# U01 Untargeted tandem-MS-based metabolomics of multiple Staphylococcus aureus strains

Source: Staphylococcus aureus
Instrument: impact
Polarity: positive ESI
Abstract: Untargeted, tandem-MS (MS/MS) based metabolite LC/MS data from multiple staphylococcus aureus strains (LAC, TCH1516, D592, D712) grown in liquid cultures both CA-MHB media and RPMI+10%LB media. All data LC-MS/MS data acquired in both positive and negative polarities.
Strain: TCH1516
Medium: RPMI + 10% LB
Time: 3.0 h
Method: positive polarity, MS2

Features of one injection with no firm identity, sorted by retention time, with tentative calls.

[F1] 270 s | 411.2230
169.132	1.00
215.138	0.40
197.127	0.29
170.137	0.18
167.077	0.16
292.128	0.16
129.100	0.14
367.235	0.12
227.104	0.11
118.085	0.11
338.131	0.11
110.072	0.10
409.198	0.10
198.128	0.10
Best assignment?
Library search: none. No formula scored well. Fragments with one fitting formula: 118.085 C5H12NO2+.

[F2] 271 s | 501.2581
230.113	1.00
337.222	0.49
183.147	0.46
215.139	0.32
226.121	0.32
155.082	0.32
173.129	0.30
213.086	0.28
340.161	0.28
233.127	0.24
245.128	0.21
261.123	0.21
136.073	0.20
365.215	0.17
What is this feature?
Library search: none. Formula candidates: C27H37N2O7+ (95% of fragment height).

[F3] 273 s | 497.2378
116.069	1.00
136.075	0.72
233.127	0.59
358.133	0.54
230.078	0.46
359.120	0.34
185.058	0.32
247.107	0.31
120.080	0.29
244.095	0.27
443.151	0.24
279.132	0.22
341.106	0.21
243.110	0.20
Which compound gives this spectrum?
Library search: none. No formula scored well. Fragments with one fitting formula: 120.080 C8H10N+, 116.069 C5H10NO2+.

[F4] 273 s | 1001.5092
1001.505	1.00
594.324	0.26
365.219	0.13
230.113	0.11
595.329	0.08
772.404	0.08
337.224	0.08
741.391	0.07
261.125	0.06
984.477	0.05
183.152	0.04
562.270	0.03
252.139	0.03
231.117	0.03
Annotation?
Tentatively CCC(C)C(NC(=O)C1CCCN1C(=O)CNC(=O)C1CCCN1C(=O)C(Cc1ccccc1)NC(=O)C1CCCN1C(=O)C(N)Cc1ccc(O)cc1)C(=O)N1CCCC1C(=O)NC(CC(N)=O)C(=O)O or a related isomer (C50H68N10O12, [M+H]+). Likely class: Carboxylic acids and derivatives.
Assigned peaks: m/z 984.477 C50H66N9O12+ (loss of NH3); m/z 1001.505 C50H69N10O12+ precursor
Chance of each structure for C50H68N10O12 [M+H]+: CCC(C)C(NC(=O)C1CCCN1C(=O)CNC(=O)C1CCCN1C(=O)C(Cc1ccccc1)NC(=O)C1CCCN1C(=O)C(N)Cc1ccc(O)cc1)C(=O)N1CCCC1C(=O)NC(CC(N)=O)C(=O)O, p=0.38; other, p=0.62

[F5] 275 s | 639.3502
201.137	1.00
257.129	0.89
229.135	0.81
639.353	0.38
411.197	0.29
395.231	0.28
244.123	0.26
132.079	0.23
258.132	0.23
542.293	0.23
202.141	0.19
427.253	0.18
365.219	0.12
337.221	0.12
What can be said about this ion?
Likely formula C33H46N6O7 ([M+H]+, ion C33H47N6O7+).
Assigned peaks: m/z 132.079 C9H10N+; m/z 201.137 C13H17N2+; m/z 244.123 C5H18N5O6+; m/z 257.129 C15H17N2O2+; m/z 395.231 C24H31N2O3+; m/z 411.197 C17H27N6O6+; m/z 427.253 C20H35N4O6+; m/z 542.293 C28H40N5O6+ (loss of C5H7NO); m/z 639.353 C33H47N6O7+ precursor

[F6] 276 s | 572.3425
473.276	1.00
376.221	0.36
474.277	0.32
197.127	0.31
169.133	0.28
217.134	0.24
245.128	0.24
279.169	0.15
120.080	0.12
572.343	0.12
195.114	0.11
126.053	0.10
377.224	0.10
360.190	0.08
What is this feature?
Tentatively CC(C)CC(NC(=O)C(Cc1ccccc1)NC(=O)C1CCCN1C(=O)C1CCCN1C(=O)C(N)C(C)C)C(=O)O or a related isomer (C30H45N5O6, [M+H]+). Likely class: Polypeptides.
Assigned peaks: m/z 120.080 C8H10N+; m/z 126.053 C6H8NO2+; m/z 169.133 C9H17N2O+; m/z 197.127 C10H17N2O2+; m/z 217.134 C13H17N2O+; m/z 245.128 C14H17N2O2+; m/z 279.169 C15H23N2O3+; m/z 360.190 C19H26N3O4+; m/z 376.221 C20H30N3O4+; m/z 473.276 C25H37N4O5+ (loss of C5H9NO); m/z 572.343 C30H46N5O6+ precursor
Chance of each structure for C30H45N5O6 [M+H]+: CC(C)CC(NC(=O)C(Cc1ccccc1)NC(=O)C1CCCN1C(=O)C1CCCN1C(=O)C(N)C(C)C)C(=O)O, p=0.55; CCC(C)C(NC(=O)C(Cc1ccccc1)NC(=O)C1CCCN1C(=O)C1CCCN1C(=O)C(N)C(C)C)C(=O)O (in silico), p=0.05; other, p=0.40

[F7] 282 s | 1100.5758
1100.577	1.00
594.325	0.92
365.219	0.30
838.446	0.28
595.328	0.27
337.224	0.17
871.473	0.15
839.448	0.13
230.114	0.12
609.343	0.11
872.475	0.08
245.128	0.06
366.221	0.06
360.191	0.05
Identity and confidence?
The ion is C55H78N11O13+. Likely class: Carboxylic acids and derivatives.
Assigned peaks: m/z 245.128 C14H17N2O2+; m/z 1100.577 C55H78N11O13+ precursor

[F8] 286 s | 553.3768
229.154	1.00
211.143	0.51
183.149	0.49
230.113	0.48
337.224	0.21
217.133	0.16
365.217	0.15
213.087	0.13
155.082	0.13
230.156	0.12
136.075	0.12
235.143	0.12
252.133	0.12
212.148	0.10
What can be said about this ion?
Likely formula C28H49N5O6 ([M+H]+, ion C28H50N5O6+). What was isolated is the M+1 isotope of that ion.

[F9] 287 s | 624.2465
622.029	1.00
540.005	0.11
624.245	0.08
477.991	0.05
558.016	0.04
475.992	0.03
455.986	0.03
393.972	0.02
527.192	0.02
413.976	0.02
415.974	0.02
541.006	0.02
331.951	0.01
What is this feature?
The ion is C29H39N5NaO7S+. Another ion of the same compound would help confirm this. Some main peaks are unassigned, so the spectrum may be mixed.

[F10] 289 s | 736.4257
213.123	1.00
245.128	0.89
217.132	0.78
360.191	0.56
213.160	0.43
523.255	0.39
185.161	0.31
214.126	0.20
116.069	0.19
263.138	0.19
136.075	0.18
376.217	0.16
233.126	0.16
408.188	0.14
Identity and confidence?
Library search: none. No formula scored well. Fragments with one fitting formula: 116.069 C5H10NO2+.

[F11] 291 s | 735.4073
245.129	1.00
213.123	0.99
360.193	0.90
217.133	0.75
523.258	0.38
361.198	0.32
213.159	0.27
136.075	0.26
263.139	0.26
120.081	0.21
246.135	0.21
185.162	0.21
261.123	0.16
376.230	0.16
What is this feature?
Tentatively CC(C)CC(N)C(=O)NC(C(=O)NC(Cc1ccc(O)cc1)C(=O)N1CCCC1C(=O)NC(Cc1ccccc1)C(=O)N1CCCC1C(=O)O)C(C)C or a related isomer (C39H54N6O8, [M+H]+). Likely class: Polypeptides.
Assigned peaks: m/z 120.081 C8H10N+; m/z 136.075 C8H10NO+; m/z 213.123 C10H17N2O3+; m/z 213.159 C11H21N2O2+; m/z 217.133 C13H17N2O+; m/z 245.129 C14H17N2O2+; m/z 261.123 C14H17N2O3+; m/z 263.139 C14H19N2O3+
Chance of each structure for C39H54N6O8 [M+H]+: CC(C)CC(N)C(=O)NC(C(=O)NC(Cc1ccc(O)cc1)C(=O)N1CCCC1C(=O)NC(Cc1ccccc1)C(=O)N1CCCC1C(=O)O)C(C)C, p=0.38; CCC(C)C(NC(=O)C(N)C(C)C)C(=O)NC(Cc1ccc(O)cc1)C(=O)N1CCCC1C(=O)NC(Cc1ccccc1)C(=O)N1CCCC1C(=O)O (in silico), p=0.03; other, p=0.59

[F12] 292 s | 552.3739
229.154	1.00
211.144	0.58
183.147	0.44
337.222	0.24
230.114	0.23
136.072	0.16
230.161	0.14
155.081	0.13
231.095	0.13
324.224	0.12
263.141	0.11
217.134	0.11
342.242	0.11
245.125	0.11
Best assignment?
Likely formula C28H49N5O6 ([M+H]+, ion C28H50N5O6+).
Assigned peaks: m/z 136.072 C3H10N3O3+; m/z 155.081 C7H11N2O2+; m/z 183.147 C10H19N2O+; m/z 211.144 C11H19N2O2+; m/z 217.134 C13H17N2O+; m/z 229.154 C11H21N2O3+; m/z 230.161 C9H20N5O2+; m/z 231.095 C9H15N2O5+; m/z 263.141 C19H19O+; m/z 337.222 C17H29N4O3+; m/z 342.242 C22H32NO2+
Chance of each structure for C28H49N5O6 [M+H]+: CC(C)CC(N)C(=O)N1CCCC1C(=O)NC(CC(C)C)C(=O)N1CCCC1C(=O)NC(CC(C)C)C(=O)O, p=0.11; CCC(C)C(N)C(=O)N1CCCC1C(=O)NC(C(=O)N1CCCC1C(=O)NC(C(=O)O)C(C)CC)C(C)CC (in silico), p=0.04; other, p=0.85

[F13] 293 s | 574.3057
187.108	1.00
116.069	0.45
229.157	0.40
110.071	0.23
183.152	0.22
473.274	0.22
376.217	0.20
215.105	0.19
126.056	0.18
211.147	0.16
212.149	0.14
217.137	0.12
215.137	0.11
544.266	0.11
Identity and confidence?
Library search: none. No formula scored well. Fragments with one fitting formula: 126.056 C6H8NO2+, 116.069 C5H10NO2+.

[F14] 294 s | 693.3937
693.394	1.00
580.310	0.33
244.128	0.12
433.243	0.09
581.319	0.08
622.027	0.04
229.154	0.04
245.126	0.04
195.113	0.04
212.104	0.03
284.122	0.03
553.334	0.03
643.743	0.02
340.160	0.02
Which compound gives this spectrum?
Tentatively CC(C)CC(NC(=O)C(Cc1ccccc1)NC(=O)C1CCCN1C(=O)C1CCCN1C(=O)C(NC(=O)C(N)C(C)C)C(C)C)C(=O)O or a related isomer (C35H54N6O7, [M+Na]+). Likely class: Polypeptides. Another ion of the same compound would help confirm this.

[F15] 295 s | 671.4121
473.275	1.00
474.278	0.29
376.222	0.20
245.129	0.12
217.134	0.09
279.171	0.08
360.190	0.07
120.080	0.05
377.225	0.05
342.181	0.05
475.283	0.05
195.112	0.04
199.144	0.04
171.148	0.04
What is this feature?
Tentatively CC(C)CC(NC(=O)C(Cc1ccccc1)NC(=O)C1CCCN1C(=O)C1CCCN1C(=O)C(NC(=O)C(N)C(C)C)C(C)C)C(=O)O or a related isomer (C35H54N6O7, [M+H]+). Likely class: Polypeptides.
Assigned peaks: m/z 120.080 C8H10N+; m/z 195.112 C10H15N2O2+; m/z 217.134 C13H17N2O+; m/z 245.129 C14H17N2O2+; m/z 360.190 C19H26N3O4+; m/z 473.275 C25H37N4O5+
Chance of each structure for C35H54N6O7 [M+H]+: CC(C)CC(NC(=O)C(Cc1ccccc1)NC(=O)C1CCCN1C(=O)C1CCCN1C(=O)C(NC(=O)C(N)C(C)C)C(C)C)C(=O)O, p=0.58; CCC(C)C(NC(=O)C(Cc1ccccc1)NC(=O)C1CCCN1C(=O)C1CCCN1C(=O)C(NC(=O)C(N)C(C)C)C(C)C)C(=O)O (in silico), p=0.05; other, p=0.37
